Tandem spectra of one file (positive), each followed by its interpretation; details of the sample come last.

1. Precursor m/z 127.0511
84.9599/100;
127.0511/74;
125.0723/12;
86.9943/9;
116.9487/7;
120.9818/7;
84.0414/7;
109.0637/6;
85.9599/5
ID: Tentative composition C5H7N2O2+. A better scan would help confirm this. Some main peaks are unassigned, so the spectrum may be mixed. RT 0.6 min.

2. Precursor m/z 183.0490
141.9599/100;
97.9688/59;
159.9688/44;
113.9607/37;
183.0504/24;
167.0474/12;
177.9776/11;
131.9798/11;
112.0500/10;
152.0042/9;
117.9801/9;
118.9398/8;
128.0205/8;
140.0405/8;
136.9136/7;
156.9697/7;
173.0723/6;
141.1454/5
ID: Likely inorganic or metal-containing ion. (p = 0.80). RT 0.8 min.

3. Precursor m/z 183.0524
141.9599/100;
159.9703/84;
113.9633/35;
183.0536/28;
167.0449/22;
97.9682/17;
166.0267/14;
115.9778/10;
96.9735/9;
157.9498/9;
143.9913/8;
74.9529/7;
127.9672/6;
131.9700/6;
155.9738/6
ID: Tentative composition C6H7N4O3+. A better scan would help confirm this. Some main peaks are unassigned, so the spectrum may be mixed. RT 0.8 min.

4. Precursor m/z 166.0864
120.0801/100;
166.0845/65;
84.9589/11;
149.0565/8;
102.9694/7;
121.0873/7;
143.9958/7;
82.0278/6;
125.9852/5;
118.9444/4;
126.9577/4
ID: [M+H]+ of C9H11NO2, probably Phenylalanine, NC(Cc1ccccc1)C(=O)O. A better scan would help confirm this. (p = 0.74). RT 1.0 min.
Structure candidates for C9H11NO2 [M+H]+, most likely first: Phenylalanine, NC(Cc1ccccc1)C(=O)O: 0.74; something else: 0.26

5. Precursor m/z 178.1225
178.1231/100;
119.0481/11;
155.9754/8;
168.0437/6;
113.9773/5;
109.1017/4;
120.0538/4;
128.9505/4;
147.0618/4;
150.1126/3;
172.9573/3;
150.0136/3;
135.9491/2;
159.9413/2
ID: Main product ions: 119.0481 C8H7O+, 109.1017 C8H13+. Tentative composition C11H16NO+. RT 1.9 min.

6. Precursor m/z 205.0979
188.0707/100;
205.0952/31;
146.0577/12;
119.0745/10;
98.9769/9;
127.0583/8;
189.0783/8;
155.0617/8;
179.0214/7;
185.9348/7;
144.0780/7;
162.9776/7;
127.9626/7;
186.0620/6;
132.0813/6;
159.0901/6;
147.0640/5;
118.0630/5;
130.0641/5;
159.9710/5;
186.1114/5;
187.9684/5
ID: Ion C11H13N2O2+, likely [M+H]+ of C11H12N2O2; structure open. A better scan would help confirm this. (p = 0.90). RT 2.1 min.
Structure candidates for C11H12N2O2 [M+H]+, most likely first: 2-(1H-indol-3-ylmethylamino)acetic acid, O=C(O)CNCc1c[nH]c2ccccc12: 0.19; Tryptophan, NC(Cc1c[nH]c2ccccc12)C(=O)O: 0.08; something else: 0.73

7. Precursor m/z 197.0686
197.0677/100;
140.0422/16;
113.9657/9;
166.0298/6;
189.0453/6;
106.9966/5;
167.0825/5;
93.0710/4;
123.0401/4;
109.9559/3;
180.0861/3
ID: Tentative composition C10H10N2NaO+. Another ion of the same compound would help confirm this. RT 2.1 min.

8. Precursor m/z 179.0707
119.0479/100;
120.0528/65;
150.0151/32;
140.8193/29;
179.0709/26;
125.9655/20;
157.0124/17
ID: Ion C10H11O3+, likely [M+H]+ of C10H10O3; structure open. RT 2.1 min.

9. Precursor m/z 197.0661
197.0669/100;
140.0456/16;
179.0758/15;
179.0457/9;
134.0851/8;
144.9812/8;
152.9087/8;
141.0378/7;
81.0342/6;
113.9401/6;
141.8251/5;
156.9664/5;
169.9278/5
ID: The ion is C7H9N4O3+. A better scan would help confirm this. RT 2.1 min.

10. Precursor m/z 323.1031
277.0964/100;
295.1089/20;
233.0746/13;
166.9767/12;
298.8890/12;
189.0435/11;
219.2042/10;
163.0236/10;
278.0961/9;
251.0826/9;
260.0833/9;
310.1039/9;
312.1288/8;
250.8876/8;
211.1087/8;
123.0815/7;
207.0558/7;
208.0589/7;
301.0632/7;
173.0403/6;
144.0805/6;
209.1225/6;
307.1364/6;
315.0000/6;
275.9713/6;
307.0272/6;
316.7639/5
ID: Tentative composition C18H15N2O4+. A better scan would help confirm this. (p = 0.79). RT 2.2 min.

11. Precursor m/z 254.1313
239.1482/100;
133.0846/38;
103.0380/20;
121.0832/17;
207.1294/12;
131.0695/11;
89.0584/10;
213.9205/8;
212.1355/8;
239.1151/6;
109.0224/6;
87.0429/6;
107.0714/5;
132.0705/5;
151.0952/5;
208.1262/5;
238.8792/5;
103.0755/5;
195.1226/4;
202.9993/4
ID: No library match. Formula: undetermined. RT 2.2 min.

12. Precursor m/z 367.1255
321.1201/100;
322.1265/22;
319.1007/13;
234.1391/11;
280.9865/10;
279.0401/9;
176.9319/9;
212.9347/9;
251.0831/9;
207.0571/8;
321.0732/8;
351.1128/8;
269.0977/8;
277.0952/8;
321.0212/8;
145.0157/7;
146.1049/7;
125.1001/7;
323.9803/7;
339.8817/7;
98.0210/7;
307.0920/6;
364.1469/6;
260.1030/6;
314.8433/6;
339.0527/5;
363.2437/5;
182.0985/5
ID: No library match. Candidate ion formulas, none certain: C18H18F3N2O3+ (score 0.15, explains 57%). Precursor loses CH2O2 to 321.1201. RT 2.4 min.

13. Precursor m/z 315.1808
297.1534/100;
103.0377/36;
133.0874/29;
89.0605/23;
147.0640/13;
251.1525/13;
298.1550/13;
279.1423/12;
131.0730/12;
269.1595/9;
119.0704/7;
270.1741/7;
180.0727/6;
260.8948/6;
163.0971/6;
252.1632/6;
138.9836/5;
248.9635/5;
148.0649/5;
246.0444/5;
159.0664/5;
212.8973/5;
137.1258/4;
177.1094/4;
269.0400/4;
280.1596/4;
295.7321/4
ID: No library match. Formula: undetermined. Low-mass fragments fit 119.0704 C5H11O3+, 89.0605 C4H9O2+. RT 2.4 min.

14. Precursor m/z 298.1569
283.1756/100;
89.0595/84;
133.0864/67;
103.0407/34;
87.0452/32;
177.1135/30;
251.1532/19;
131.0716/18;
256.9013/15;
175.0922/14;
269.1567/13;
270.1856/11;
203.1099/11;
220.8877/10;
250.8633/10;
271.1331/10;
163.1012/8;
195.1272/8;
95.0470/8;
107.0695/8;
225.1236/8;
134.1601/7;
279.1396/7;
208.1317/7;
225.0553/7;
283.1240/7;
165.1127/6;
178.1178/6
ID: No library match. Formula: undetermined. Low-mass fragments fit 89.0595 C4H9O2+. RT 2.4 min.

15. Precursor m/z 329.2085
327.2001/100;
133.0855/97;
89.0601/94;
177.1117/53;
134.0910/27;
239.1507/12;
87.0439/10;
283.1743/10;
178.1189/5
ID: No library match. Formula: undetermined. Low-mass fragments fit 89.0601 C4H9O2+, 87.0439 C4H7O2+. RT 2.5 min.

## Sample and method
Organism: Homo sapiens
Acquired on: maXis
Study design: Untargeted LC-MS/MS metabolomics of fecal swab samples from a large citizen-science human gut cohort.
Material: feces
Extract: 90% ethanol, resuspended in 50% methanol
Clinical group: unhealthy (not otherwise specified)
Project: AmericanGut3K dataset
Keywords: Fecal
Repository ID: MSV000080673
